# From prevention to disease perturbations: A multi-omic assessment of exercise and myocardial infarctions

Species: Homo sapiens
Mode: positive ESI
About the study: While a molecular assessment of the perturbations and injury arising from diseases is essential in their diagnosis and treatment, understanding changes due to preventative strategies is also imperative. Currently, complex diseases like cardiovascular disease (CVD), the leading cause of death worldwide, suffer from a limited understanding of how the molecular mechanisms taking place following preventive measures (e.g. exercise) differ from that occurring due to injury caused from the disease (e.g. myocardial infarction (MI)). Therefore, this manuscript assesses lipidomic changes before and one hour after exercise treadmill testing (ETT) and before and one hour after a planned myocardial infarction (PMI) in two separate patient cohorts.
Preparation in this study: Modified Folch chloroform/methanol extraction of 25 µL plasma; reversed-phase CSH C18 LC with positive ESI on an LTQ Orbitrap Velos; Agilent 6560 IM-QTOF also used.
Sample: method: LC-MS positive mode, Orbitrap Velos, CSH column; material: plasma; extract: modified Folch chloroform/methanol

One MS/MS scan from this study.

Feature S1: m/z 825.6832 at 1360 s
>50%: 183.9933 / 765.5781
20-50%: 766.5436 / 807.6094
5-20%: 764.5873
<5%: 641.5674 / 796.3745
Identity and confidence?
Ion formula C48H94N2O6P+; adduct and structure open. This scan alone may not settle the call. Some main peaks are unassigned, so the spectrum may be mixed.
